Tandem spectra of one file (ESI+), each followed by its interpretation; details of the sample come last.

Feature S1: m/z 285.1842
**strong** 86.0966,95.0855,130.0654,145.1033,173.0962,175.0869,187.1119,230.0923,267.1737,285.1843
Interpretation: Precursor loses H2O to 267.1737. Fragments with one fitting formula: 95.0855 C7H11+, 86.0966 C5H12N+. No confident formula. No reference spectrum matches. It comes off at 170 s.

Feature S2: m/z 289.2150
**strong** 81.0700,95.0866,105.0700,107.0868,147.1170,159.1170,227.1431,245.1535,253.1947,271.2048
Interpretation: Precursor loses H2O to 271.2048, 2 H2O to 253.1947. Fragments with one fitting formula: 159.1170 C12H15+, 147.1170 C11H15+, 105.0700 C8H9+, 95.0866 C7H11+, 81.0700 C6H9+. No confident formula. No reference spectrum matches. It comes off at 170 s.

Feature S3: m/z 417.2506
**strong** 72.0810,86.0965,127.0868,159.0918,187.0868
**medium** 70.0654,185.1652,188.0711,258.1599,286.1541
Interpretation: [M+H]+ of C22H32N4O4; a weak lead is CC(C)CC(NC(=O)C(N)C(C)C)C(=O)NC(Cc1c[nH]c2ccccc12)C(=O)O or something close to it. Class: Polypeptides. (p = 0.52). It comes off at 171 s.
Candidates for C22H32N4O4 [M+H]+, with the chance of each: 0.14 CC(C)CC(NC(=O)C(N)C(C)C)C(=O)NC(Cc1c[nH]c2ccccc12)C(=O)O; 0.05 CCC(C)C(NC(=O)C(N)C(C)C)C(=O)NC(Cc1c[nH]c2ccccc12)C(=O)O; 0.81 other
Annotated peaks: 286.1541 C16H20N3O2+ loss of C6H13NO2; 258.1599 C15H20N3O+ loss of C7H13NO3; 188.0711 C11H10NO2+; 187.0868 C11H11N2O+; 185.1652 C10H21N2O+; 159.0918 C10H11N2+; 127.0868 C6H11N2O+; 86.0965 C5H12N+; 72.0810 C4H10N+; 70.0654 C4H8N+

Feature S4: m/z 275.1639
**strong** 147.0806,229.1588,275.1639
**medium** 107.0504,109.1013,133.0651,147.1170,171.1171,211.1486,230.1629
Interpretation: Precursor loses CH2O2 to 229.1588, CH2O2 + H2O to 211.1486. Fragments with one fitting formula: 171.1171 C13H15+, 147.1170 C11H15+, 109.1013 C8H13+. No confident formula. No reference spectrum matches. It comes off at 173 s.

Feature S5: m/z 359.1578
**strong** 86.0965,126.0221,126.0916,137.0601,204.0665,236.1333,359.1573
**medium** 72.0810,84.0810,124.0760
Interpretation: Ion formula probably C17H24N2NaO5+. A better scan would help confirm this. (p = 0.78). It comes off at 173 s.
Annotated peaks: 359.1573 precursor; 204.0665 C11H10NO3+ loss of C6H14NNaO2; 137.0601 C8H9O2+; 126.0916 C7H12NO+; 124.0760 C7H10NO+; 86.0965 C5H12N+; 84.0810 C5H10N+; 72.0810 C4H10N+

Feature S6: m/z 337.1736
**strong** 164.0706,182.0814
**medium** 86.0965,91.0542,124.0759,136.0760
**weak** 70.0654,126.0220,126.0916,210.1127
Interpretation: Ion formula probably C17H25N2O5+. A better scan would help confirm this. (p = 0.60). It comes off at 175 s.
Annotated peaks: 210.1127 C11H16NO3+ loss of C6H9NO2; 182.0814 C9H12NO3+ loss of C8H13NO2; 164.0706 C9H10NO2+ loss of C8H15NO3; 136.0760 C8H10NO+; 124.0759 C7H10NO+; 91.0542 C7H7+; 86.0965 C5H12N+; 70.0654 C4H8N+

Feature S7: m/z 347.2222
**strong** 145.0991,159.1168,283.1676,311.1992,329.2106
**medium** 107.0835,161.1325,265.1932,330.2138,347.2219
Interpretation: Composition C21H31O4+; not identified further. A better scan would help confirm this. (p = 0.98). It comes off at 175 s.
Candidates, with the chance of each: 0.30 Tetrahydrocortisone, CC12CCC(O)CC1CCC1C2C(=O)CC2(C)C1CCC2(O)C(=O)CO as [M+H-H2O]+; 0.19 CC12CCC(O)CC1=CCC1C2CCC2(C)C1CC1OC12C(=O)CO as [M+H]+; 0.11 CC12CCC(O)CC1=CCC1C2CCC2(C)C3C4COC12OC3CO4 as [M+H]+; 0.40 other
Annotated peaks: 347.2219 precursor; 329.2106 C21H29O3+ loss of H2O; 311.1992 C21H27O2+ loss of 2 H2O; 161.1325 C12H17+ loss of C9H14O4; 159.1168 C12H15+ loss of C9H16O4

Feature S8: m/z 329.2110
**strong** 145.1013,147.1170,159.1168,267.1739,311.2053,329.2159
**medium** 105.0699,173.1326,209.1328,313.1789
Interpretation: Fragments with one fitting formula: 173.1326 C13H17+, 159.1168 C12H15+, 147.1170 C11H15+, 145.1013 C11H13+, 105.0699 C8H9+. No confident formula. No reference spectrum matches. It comes off at 176 s.

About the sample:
Species: Mus musculus
Acquired on: Q-Exactive
Study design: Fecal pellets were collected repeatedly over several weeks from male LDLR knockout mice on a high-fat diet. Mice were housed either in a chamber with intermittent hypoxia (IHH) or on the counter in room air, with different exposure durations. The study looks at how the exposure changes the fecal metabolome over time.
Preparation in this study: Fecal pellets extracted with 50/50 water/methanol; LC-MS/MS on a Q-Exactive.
Setting: In chamber
Dose: 8 weeks
Time: collection 4
Material: feces
Extract: 50/50 water/methanol
Genotype: LDLR knockout
Treatment: intermittent hypoxia (IHH)
Latitude and longitude as deposited: 32.84 N, 117.26 W
Medium: high-fat diet
Cage: 1
Project: Mouse Fecal Metabolites
